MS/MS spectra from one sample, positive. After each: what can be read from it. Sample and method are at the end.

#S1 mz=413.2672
strong (>30%): 413.2692 [C24H38NaO4+ precursor]
medium (5-30%): 81.0703 [C6H9+] 95.0858 [C7H11+] 261.0426
weak (<5%): 55.0548 [C4H7+] 57.0704 [C4H9+] 67.0548 [C5H7+] 69.0342 [C4H5O+] 69.0703 [C5H9+] 83.0859 [C6H11+] 93.0702 [C7H9+] 97.0653 [C6H9O+] 97.1015 [C7H13+] 99.0807 [C6H11O+] 105.0699 [C8H9+] 107.0856 [C8H11+] 109.0650 [C7H9O+] 109.1016 [C8H13+] 119.0853 [C9H11+] 121.1014 [C9H13+] 123.0804 [C8H11O+] 125.0967 [C8H13O+] 135.1181 149.0968 [C10H13O+] 153.0921 [C9H13O2+] 154.0024 159.1174 [C12H15+] 182.0338
Interpretation: Tentative composition C24H38NaO4+. Another ion of the same compound would help confirm this. Retention time: 5.2 min.

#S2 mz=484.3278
strong (>30%): 484.3276 [C26H46NO7+ precursor]
medium (5-30%): 79.0546 [C6H7+] 81.0701 [C6H9+] 95.0858 [C7H11+] 107.0859 [C8H11+] 109.1015 [C8H13+] 125.0966 [C8H13O+] 149.0971 [C10H13O+] 154.1224 [C9H16NO+] 466.3155 [C26H44NO6+]
weak (<5%): 67.0545 [C5H7+] 69.0702 [C5H9+] 83.0858 [C6H11+] 93.0700 [C7H9+] 97.1012 [C7H13+] 99.0442 [C5H7O2+] 111.0806 [C7H11O+] 119.0858 [C9H11+] 121.0646 [C8H9O+] 123.0809 [C8H11O+] 127.1119 [C8H15O+] 133.1014 [C10H13+] 135.0806 [C9H11O+] 137.0961 [C9H13O+] 139.1131 155.1064 [C9H15O2+] 172.1338 [C9H18NO2+] 189.1129 [C9H17O4+]
Interpretation: Tentative composition C26H46NO7+. A better scan would help confirm this. Retention time: 5.2 min.

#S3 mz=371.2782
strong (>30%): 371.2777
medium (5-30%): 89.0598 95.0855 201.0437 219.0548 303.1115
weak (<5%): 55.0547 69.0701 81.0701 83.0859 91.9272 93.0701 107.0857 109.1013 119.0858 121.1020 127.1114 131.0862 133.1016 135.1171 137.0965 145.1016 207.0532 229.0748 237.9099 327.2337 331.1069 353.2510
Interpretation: Tentative composition C21H39O5+. A better scan would help confirm this. Retention time: 5.1 min.

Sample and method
Source: Homo sapiens
MS platform: Q Exactive
Sample: extract: 100% water; swab type: S3; method: C18 RP-UHPLC Q Exactive positive; material: feces
Project: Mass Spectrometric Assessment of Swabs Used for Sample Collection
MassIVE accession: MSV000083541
